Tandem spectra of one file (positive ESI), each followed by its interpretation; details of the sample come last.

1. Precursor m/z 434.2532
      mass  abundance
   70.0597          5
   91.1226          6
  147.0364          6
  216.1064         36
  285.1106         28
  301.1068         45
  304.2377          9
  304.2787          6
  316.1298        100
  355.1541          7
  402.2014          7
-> The ion is C24H36NO6+. A better scan would help confirm this. Much of the strong signal is not assigned to this ion.

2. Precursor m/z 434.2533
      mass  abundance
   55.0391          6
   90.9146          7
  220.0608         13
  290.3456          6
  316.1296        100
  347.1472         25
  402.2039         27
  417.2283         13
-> Likely schisandrin A, COc1cc2c(c(OC)c1OC)-c1c(cc(OC)c(OC)c1OC)CC(C)C(C)C2 (C24H32O6, [M+NH4]+). Class: Tannins.
Ranked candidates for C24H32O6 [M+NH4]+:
  schisandrin A, COc1cc2c(c(OC)c1OC)-c1c(cc(OC)c(OC)c1OC)CC(C)C(C)C2, p=0.87
  something else, p=0.13
Peak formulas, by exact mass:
  220.0608: C11H10NO4+
  316.1296: C18H20O5+•
  402.2039: C23H30O6+•

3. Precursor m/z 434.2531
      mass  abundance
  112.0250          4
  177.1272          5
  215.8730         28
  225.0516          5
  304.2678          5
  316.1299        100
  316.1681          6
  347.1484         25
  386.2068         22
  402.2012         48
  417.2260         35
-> Likely schisandrin A, COc1cc2c(c(OC)c1OC)-c1c(cc(OC)c(OC)c1OC)CC(C)C(C)C2 (C24H32O6, [M+NH4]+). Class: Tannins.
Ranked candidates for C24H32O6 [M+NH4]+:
  schisandrin A, COc1cc2c(c(OC)c1OC)-c1c(cc(OC)c(OC)c1OC)CC(C)C(C)C2, p=0.88
  something else, p=0.12
Peak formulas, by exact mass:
  177.1272: C12H17O+
  316.1299: C18H20O5+•
  347.1484: C19H23O6+
  417.2260: C24H33O6+

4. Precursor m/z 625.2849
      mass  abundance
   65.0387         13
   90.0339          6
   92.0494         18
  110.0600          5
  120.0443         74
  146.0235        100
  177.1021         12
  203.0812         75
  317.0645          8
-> Likely CN(C)CCN(C)C(=O)c1ccc(NC(=O)Nc2ccc(-c3nc(N4CCOCC4)c4ccn(CC(F)(F)F)c4n3)cc2)cc1 (C31H35F3N8O3, [M+H]+). Class: Benzene and substituted derivatives.
Ranked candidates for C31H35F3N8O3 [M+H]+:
  CN(C)CCN(C)C(=O)c1ccc(NC(=O)Nc2ccc(-c3nc(N4CCOCC4)c4ccn(CC(F)(F)F)c4n3)cc2)cc1, p=0.77
  something else, p=0.23
Peak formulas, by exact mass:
  90.0339: C6H4N+
  92.0494: C6H6N+
  110.0600: C6H8NO+
  120.0443: C7H6NO+
  177.1021: C10H13N2O+
  317.0645: C15H8F3N4O+

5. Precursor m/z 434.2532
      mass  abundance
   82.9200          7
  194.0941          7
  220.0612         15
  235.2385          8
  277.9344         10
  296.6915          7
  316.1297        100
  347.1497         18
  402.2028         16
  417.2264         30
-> Likely schisandrin A, COc1cc2c(c(OC)c1OC)-c1c(cc(OC)c(OC)c1OC)CC(C)C(C)C2 (C24H32O6, [M+NH4]+). Class: Tannins.
Ranked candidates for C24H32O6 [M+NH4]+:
  schisandrin A, COc1cc2c(c(OC)c1OC)-c1c(cc(OC)c(OC)c1OC)CC(C)C(C)C2, p=0.87
  something else, p=0.13
Peak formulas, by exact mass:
  220.0612: C11H10NO4+
  316.1297: C18H20O5+•
  347.1497: C19H23O6+
  402.2028: C23H30O6+•
  417.2264: C24H33O6+

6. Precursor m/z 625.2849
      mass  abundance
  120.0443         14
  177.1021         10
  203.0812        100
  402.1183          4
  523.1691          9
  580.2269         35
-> Likely CN(C)CCN(C)C(=O)c1ccc(NC(=O)Nc2ccc(-c3nc(N4CCOCC4)c4ccn(CC(F)(F)F)c4n3)cc2)cc1 (C31H35F3N8O3, [M+H]+). Class: Benzene and substituted derivatives.
Ranked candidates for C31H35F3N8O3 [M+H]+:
  CN(C)CCN(C)C(=O)c1ccc(NC(=O)Nc2ccc(-c3nc(N4CCOCC4)c4ccn(CC(F)(F)F)c4n3)cc2)cc1, p=0.79
  something else, p=0.21
Peak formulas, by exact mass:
  120.0443: C7H6NO+
  177.1021: C10H13N2O+
  523.1691: C26H22F3N6O3+
  580.2269: C29H29F3N7O3+

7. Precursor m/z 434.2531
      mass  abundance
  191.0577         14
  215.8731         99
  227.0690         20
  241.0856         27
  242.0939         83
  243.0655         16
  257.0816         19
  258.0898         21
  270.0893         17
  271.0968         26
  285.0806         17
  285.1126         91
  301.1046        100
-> The ion is C24H36NO6+. Much of the strong signal is not assigned to this ion.

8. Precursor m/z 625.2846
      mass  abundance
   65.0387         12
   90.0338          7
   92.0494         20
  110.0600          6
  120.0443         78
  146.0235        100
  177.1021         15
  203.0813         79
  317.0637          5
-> Likely CN(C)CCN(C)C(=O)c1ccc(NC(=O)Nc2ccc(-c3nc(N4CCOCC4)c4ccn(CC(F)(F)F)c4n3)cc2)cc1 (C31H35F3N8O3, [M+H]+). Class: Benzene and substituted derivatives.
Ranked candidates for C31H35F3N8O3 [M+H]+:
  CN(C)CCN(C)C(=O)c1ccc(NC(=O)Nc2ccc(-c3nc(N4CCOCC4)c4ccn(CC(F)(F)F)c4n3)cc2)cc1, p=0.77
  something else, p=0.23
Peak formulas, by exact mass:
  90.0338: C6H4N+
  92.0494: C6H6N+
  110.0600: C6H8NO+
  120.0443: C7H6NO+
  177.1021: C10H13N2O+

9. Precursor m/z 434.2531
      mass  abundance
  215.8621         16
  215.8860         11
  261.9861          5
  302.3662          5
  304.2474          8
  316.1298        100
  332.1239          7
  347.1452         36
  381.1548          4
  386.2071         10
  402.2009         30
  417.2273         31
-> Tentatively schisandrin A, COc1cc2c(c(OC)c1OC)-c1c(cc(OC)c(OC)c1OC)CC(C)C(C)C2 (C24H32O6, [M+NH4]+). This ion alone may not settle the call.
Peak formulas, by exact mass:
  316.1298: C18H20O5+•
  417.2273: C24H33O6+

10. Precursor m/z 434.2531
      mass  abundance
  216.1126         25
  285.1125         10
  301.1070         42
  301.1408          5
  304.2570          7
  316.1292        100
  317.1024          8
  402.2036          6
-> The ion is C24H36NO6+.

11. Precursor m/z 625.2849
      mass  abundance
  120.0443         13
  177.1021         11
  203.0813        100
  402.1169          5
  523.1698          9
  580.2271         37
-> Likely CN(C)CCN(C)C(=O)c1ccc(NC(=O)Nc2ccc(-c3nc(N4CCOCC4)c4ccn(CC(F)(F)F)c4n3)cc2)cc1 (C31H35F3N8O3, [M+H]+). Class: Benzene and substituted derivatives.
Ranked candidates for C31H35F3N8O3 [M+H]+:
  CN(C)CCN(C)C(=O)c1ccc(NC(=O)Nc2ccc(-c3nc(N4CCOCC4)c4ccn(CC(F)(F)F)c4n3)cc2)cc1, p=0.79
  something else, p=0.21
Peak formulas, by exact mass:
  120.0443: C7H6NO+
  177.1021: C10H13N2O+
  523.1698: C26H22F3N6O3+
  580.2271: C29H29F3N7O3+

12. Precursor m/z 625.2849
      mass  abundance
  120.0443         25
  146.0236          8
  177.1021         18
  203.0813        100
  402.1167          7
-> Likely CN(C)CCN(C)C(=O)c1ccc(NC(=O)Nc2ccc(-c3nc(N4CCOCC4)c4ccn(CC(F)(F)F)c4n3)cc2)cc1 (C31H35F3N8O3, [M+H]+). Class: Benzene and substituted derivatives.
Ranked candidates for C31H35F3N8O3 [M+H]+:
  CN(C)CCN(C)C(=O)c1ccc(NC(=O)Nc2ccc(-c3nc(N4CCOCC4)c4ccn(CC(F)(F)F)c4n3)cc2)cc1, p=0.78
  something else, p=0.22
Peak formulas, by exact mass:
  120.0443: C7H6NO+
  177.1021: C10H13N2O+

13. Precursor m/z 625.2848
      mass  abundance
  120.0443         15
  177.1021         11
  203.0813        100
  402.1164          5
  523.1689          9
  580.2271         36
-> Likely CN(C)CCN(C)C(=O)c1ccc(NC(=O)Nc2ccc(-c3nc(N4CCOCC4)c4ccn(CC(F)(F)F)c4n3)cc2)cc1 (C31H35F3N8O3, [M+H]+). Class: Benzene and substituted derivatives.
Ranked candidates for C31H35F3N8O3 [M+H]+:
  CN(C)CCN(C)C(=O)c1ccc(NC(=O)Nc2ccc(-c3nc(N4CCOCC4)c4ccn(CC(F)(F)F)c4n3)cc2)cc1, p=0.79
  something else, p=0.21
Peak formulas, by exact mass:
  120.0443: C7H6NO+
  177.1021: C10H13N2O+
  523.1689: C26H22F3N6O3+
  580.2271: C29H29F3N7O3+

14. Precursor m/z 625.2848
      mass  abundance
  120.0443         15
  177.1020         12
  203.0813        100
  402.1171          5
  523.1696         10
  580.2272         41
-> Likely CN(C)CCN(C)C(=O)c1ccc(NC(=O)Nc2ccc(-c3nc(N4CCOCC4)c4ccn(CC(F)(F)F)c4n3)cc2)cc1 (C31H35F3N8O3, [M+H]+). Class: Benzene and substituted derivatives.
Ranked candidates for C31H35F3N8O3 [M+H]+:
  CN(C)CCN(C)C(=O)c1ccc(NC(=O)Nc2ccc(-c3nc(N4CCOCC4)c4ccn(CC(F)(F)F)c4n3)cc2)cc1, p=0.79
  something else, p=0.21
Peak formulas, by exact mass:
  120.0443: C7H6NO+
  177.1020: C10H13N2O+
  402.1171: C19H15F3N5O2+
  523.1696: C26H22F3N6O3+
  580.2272: C29H29F3N7O3+

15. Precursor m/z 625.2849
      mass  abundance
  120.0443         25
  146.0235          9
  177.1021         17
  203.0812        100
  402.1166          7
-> Likely CN(C)CCN(C)C(=O)c1ccc(NC(=O)Nc2ccc(-c3nc(N4CCOCC4)c4ccn(CC(F)(F)F)c4n3)cc2)cc1 (C31H35F3N8O3, [M+H]+). Class: Benzene and substituted derivatives.
Ranked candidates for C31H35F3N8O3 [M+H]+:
  CN(C)CCN(C)C(=O)c1ccc(NC(=O)Nc2ccc(-c3nc(N4CCOCC4)c4ccn(CC(F)(F)F)c4n3)cc2)cc1, p=0.78
  something else, p=0.22
Peak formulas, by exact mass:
  120.0443: C7H6NO+
  177.1021: C10H13N2O+
